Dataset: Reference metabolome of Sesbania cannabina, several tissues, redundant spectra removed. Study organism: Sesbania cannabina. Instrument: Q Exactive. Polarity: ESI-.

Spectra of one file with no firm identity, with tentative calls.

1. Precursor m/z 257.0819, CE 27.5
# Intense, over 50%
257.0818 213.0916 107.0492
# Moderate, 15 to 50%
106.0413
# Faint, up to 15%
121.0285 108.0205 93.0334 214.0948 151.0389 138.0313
Mass differences fit CO2 to 213.0916. Low-mass fragments fit 108.0205 C4H2N3O-, 106.0413 C5H4N3-. No confident formula. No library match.

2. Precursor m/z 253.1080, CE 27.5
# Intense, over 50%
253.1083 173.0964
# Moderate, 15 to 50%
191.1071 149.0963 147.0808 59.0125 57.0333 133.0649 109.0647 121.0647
Mass differences fit C5H8O4 to 121.0647. No confident formula. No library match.

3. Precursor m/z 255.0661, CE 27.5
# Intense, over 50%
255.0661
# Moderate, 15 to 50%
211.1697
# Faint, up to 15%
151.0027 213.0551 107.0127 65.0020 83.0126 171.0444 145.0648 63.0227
The ion is C15H11O4-.

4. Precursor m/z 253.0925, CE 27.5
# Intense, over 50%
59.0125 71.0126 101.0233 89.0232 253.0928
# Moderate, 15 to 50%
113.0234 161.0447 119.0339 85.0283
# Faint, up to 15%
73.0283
Ion formula probably C9H17O8-. This spectrum alone may not be enough to confirm it.

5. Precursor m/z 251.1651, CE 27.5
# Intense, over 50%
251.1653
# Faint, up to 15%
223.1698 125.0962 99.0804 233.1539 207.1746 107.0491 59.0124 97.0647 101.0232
The ion is C15H23O3-.

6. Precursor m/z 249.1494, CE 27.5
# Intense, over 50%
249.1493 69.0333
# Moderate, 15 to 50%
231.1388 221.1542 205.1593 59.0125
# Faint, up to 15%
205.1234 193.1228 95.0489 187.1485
Ion formula probably C15H21O3-. This spectrum alone may not be enough to confirm it.
Fragment ions: 187.1485 C14H19- loss of CH2O3; 193.1228 C12H17O2- loss of C3H4O; 205.1234 C13H17O2- loss of C2H4O; 205.1593 C14H21O- loss of CO2; 221.1542 C14H21O2- loss of CO; 231.1388 C15H19O2- loss of H2O; 249.1493 C15H21O3- precursor

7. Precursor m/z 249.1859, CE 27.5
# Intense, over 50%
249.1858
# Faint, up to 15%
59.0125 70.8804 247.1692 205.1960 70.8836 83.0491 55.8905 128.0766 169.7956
C16H25O2-; most likely C16H26O2 as [M-H]-. No structure assigned.

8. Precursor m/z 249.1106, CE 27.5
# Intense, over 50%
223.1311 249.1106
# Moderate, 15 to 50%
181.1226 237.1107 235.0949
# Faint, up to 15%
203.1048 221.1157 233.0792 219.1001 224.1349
Mass differences fit CO to 221.1157, CH2O2 to 203.1048. No confident formula. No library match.

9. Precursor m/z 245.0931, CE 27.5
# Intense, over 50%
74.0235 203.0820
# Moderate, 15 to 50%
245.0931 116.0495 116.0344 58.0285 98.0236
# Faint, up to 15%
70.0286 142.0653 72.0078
Ion formula probably C13H13N2O3-. This spectrum alone may not be enough to confirm it.

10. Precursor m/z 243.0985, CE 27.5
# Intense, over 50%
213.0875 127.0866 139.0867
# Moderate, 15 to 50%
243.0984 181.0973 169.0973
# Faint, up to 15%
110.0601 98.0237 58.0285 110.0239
C10H15N2O5-; most likely C10H16N2O5 as [M-H]-. No structure assigned.

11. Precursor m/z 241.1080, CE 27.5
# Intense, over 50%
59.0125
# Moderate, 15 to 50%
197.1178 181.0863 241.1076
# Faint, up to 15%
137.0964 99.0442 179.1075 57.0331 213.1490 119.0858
Ion formula probably C12H17O5-. This spectrum alone may not be enough to confirm it.

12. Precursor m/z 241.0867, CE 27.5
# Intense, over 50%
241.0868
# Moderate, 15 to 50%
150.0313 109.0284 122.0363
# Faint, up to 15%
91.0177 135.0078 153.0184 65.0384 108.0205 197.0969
The ion is C15H13O3-.

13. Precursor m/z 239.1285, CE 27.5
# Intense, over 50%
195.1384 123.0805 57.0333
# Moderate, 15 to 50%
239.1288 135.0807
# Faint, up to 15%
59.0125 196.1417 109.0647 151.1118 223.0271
Ion formula probably C13H19O4-. This spectrum alone may not be enough to confirm it.

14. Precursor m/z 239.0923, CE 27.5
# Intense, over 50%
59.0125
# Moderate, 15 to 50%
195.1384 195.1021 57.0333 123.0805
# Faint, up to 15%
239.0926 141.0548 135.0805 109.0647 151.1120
Ion formula probably C12H15O5-. This spectrum alone may not be enough to confirm it.

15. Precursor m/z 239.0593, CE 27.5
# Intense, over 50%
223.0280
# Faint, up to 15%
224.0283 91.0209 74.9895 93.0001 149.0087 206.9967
Ranked ion formulas (unconfirmed): C8H15O6S- (41% of fragment height). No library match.

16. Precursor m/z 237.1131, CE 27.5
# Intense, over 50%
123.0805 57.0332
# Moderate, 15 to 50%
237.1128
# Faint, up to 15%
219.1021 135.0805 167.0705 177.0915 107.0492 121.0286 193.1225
Ion formula probably C13H17O4-. This spectrum alone may not be enough to confirm it.

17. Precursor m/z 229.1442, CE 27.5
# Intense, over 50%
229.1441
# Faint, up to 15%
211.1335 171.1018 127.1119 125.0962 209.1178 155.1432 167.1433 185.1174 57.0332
Mass differences fit H2O to 211.1335, C2H2O3 to 155.1432. No confident formula. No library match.

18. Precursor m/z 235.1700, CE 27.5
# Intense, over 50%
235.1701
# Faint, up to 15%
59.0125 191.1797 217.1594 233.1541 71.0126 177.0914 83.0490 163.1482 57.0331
Mass differences fit H2O to 217.1594, CO2 to 191.1797. No confident formula. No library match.

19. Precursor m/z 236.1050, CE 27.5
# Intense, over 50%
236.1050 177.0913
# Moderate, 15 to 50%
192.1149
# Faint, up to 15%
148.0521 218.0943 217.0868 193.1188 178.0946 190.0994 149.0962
Mass differences fit H2O to 218.0943, CO2 to 192.1149. No confident formula. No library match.

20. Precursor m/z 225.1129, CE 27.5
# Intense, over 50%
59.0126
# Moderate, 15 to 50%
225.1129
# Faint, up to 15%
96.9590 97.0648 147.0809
Ion formula probably C12H17O4-. This spectrum alone may not be enough to confirm it.

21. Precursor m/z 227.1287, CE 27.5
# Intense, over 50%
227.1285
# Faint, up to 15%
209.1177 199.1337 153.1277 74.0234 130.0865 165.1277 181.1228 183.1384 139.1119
Ion formula probably C12H19O4-. This spectrum alone may not be enough to confirm it.
Fragment ions: 153.1277 C10H17O- loss of C2H2O3; 165.1277 C11H17O- loss of CH2O3; 181.1228 C11H17O2- loss of CH2O2; 183.1384 C11H19O2- loss of CO2; 199.1337 C11H19O3- loss of CO; 209.1177 C12H17O3- loss of H2O; 227.1285 C12H19O4- precursor

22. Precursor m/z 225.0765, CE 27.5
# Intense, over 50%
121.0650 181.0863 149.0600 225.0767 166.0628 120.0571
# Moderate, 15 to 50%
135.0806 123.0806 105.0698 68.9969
Ion formula probably C11H13O5-. This spectrum alone may not be enough to confirm it.
Fragment ions: 121.0650 C8H9O- loss of C3H4O4; 135.0806 C9H11O- loss of C2H2O4; 149.0600 C9H9O2- loss of C2H4O3; 166.0628 C9H10O3-•; 181.0863 C10H13O3- loss of CO2; 225.0767 C11H13O5- precursor

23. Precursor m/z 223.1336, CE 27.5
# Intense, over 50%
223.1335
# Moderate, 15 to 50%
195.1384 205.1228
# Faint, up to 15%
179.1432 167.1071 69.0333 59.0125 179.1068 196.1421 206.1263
Ion formula probably C13H19O3-. This spectrum alone may not be enough to confirm it.
Fragment ions: 167.1071 C10H15O2- loss of C3H4O; 179.1432 C12H19O- loss of CO2; 195.1384 C12H19O2- loss of CO; 205.1228 C13H17O2- loss of H2O; 223.1335 C13H19O3- precursor

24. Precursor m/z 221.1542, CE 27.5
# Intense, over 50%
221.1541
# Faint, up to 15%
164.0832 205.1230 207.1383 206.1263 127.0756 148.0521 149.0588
The ion is C14H21O2-.

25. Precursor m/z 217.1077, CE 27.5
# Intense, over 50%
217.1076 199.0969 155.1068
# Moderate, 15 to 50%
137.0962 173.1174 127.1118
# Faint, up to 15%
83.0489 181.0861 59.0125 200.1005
Mass differences fit H2O to 199.0969, 2 H2O to 181.0861, CO2 to 173.1174. No confident formula. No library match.

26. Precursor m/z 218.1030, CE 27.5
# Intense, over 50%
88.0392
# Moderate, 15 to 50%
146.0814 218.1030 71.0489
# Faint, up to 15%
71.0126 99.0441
[M-H]- of C9H17NO5: pantothenic acid, CC(C)(CO)C(O)C(=O)NCCC(=O)O.

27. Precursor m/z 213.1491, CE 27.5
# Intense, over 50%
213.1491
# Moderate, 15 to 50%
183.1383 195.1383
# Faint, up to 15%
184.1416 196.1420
C12H21O3-; most likely C12H22O3 as [M-H]-. No structure assigned.
Fragment ions: 183.1383 C11H19O2- loss of CH2O; 195.1383 C12H19O2- loss of H2O; 213.1491 C12H21O3- precursor

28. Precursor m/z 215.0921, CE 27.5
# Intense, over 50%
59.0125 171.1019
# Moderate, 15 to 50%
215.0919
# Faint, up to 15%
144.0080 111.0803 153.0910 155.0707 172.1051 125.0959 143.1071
Ion formula probably C10H15O5-. This spectrum alone may not be enough to confirm it.

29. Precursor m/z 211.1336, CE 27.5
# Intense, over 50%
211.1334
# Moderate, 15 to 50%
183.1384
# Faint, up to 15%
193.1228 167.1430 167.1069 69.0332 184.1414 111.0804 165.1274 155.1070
Ion formula probably C12H19O3-. This spectrum alone may not be enough to confirm it.
Fragment ions: 167.1069 C10H15O2- loss of C2H4O; 183.1384 C11H19O2- loss of CO; 193.1228 C12H17O2- loss of H2O; 211.1334 C12H19O3- precursor

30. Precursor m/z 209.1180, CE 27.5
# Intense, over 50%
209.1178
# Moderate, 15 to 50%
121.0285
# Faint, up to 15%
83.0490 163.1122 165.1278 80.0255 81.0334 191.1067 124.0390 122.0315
Mass differences fit CO2 to 165.1278, CH2O2 to 163.1122. No confident formula. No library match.

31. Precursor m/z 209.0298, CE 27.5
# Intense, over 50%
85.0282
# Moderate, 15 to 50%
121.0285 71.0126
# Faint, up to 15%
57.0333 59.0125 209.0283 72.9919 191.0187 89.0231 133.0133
C6H9O8-; most likely C6H10O8 as [M-H]-. No structure assigned.

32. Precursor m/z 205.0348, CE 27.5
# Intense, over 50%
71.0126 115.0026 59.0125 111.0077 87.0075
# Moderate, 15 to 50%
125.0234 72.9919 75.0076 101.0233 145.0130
Ion formula probably C7H9O7-. This spectrum alone may not be enough to confirm it.

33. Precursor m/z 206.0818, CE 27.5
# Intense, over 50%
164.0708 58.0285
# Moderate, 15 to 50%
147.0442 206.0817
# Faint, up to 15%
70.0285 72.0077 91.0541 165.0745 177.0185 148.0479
Ion formula probably C11H12NO3-. This spectrum alone may not be enough to confirm it.

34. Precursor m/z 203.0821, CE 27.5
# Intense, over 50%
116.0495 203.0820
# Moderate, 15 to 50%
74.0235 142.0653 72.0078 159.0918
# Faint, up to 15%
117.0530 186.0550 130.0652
Ion formula probably C11H11N2O2-. This spectrum alone may not be enough to confirm it.
